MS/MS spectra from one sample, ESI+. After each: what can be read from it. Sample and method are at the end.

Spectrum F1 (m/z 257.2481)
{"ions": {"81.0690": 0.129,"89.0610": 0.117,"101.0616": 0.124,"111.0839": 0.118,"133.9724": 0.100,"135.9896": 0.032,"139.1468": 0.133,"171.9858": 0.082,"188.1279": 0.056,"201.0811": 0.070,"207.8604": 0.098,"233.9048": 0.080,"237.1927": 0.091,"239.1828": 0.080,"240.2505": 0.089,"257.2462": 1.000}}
Ion C16H33O2+, likely [M+H]+ of C16H32O2; structure open. RT 7.5 min.

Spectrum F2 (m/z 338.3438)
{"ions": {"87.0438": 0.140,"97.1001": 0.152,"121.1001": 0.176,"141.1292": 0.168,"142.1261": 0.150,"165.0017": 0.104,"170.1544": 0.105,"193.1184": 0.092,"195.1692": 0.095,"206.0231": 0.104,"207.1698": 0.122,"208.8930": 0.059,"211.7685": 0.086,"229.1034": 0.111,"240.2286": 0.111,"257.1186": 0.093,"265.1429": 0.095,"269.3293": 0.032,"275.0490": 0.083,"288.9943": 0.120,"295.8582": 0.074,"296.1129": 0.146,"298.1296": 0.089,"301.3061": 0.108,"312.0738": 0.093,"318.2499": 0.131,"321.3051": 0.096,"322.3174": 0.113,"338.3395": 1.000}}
Ion formula probably C22H44NO+. A better scan would help confirm this. RT 7.6 min.

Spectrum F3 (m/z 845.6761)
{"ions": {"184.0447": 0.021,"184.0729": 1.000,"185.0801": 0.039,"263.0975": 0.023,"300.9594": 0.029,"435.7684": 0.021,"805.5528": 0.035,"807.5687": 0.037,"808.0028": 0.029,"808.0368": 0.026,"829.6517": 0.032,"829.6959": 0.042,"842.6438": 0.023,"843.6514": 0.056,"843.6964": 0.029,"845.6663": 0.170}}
Ion formula probably C47H94N2O8P+. RT 7.6 min.
Fragment ions: 845.6663: C47H94N2O8P+ precursor; 184.0729: C5H15NO4P+

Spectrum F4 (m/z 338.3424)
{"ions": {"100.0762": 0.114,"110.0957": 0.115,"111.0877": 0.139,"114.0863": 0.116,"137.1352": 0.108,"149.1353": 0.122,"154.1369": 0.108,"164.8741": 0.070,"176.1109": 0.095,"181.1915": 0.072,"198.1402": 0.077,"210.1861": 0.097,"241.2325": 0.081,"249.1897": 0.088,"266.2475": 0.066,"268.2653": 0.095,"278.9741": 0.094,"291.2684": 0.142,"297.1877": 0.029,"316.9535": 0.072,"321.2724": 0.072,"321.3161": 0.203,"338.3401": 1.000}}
Ion formula probably C22H44NO+. RT 7.7 min.

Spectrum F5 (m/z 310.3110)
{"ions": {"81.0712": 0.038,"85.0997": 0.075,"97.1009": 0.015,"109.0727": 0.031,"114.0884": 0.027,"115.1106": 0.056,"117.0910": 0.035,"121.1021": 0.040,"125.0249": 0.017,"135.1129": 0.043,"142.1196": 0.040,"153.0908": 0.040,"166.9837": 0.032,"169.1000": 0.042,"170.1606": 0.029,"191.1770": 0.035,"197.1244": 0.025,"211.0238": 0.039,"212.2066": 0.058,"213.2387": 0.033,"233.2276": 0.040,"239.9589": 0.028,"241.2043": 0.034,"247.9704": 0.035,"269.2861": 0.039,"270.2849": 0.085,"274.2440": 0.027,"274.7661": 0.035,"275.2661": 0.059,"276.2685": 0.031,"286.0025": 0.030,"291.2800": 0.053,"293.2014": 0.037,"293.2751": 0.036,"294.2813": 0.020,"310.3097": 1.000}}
Ion formula probably C20H40NO+. A better scan would help confirm this. RT 7.7 min.

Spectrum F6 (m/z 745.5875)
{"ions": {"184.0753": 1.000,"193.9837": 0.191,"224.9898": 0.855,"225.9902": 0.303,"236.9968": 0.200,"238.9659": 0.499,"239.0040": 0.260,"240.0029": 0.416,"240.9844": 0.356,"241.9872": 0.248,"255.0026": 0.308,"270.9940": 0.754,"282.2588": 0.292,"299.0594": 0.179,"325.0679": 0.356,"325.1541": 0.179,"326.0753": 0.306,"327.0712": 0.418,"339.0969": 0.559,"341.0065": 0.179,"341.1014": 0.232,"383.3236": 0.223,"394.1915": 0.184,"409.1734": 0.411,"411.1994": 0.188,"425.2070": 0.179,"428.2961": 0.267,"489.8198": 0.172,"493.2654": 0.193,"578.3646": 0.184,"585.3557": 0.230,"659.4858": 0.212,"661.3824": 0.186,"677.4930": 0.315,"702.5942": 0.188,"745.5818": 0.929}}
A weak lead: SM 36:2;O3, C41H81N2O7P, [M+H]+. RT 7.7 min.

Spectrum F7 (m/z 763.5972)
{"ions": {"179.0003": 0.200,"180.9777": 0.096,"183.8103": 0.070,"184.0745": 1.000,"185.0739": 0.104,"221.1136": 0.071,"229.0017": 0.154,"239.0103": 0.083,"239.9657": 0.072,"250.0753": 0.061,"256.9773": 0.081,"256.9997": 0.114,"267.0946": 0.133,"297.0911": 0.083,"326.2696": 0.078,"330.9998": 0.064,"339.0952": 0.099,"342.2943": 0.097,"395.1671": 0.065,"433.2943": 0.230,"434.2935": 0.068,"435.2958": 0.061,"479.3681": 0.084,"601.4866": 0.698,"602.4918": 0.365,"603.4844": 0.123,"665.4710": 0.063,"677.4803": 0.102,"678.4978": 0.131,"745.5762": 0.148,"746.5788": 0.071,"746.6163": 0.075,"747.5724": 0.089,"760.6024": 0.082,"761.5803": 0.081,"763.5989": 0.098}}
Probably PC 33:1, C41H80NO8P, as [M+NH4]+. RT 7.7 min.
Fragment ions: 763.5989: C41H84N2O8P+ precursor; 602.4918: C34H69NO5P+; 326.2696: C19H36NO3+; 239.0103: C10H8O5P+; 221.1136: C8H17N2O5+

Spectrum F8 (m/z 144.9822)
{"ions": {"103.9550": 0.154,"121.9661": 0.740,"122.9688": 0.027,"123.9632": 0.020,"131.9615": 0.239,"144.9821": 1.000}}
Likely iron adduct ion: FeC3H7NO2+. A better scan would help confirm this. RT 7.7 min.

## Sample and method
Instrument: maXis
Run details: method: C18 reverse phase, ESI positive, maXis; run type: blank
Title: Children Saliva
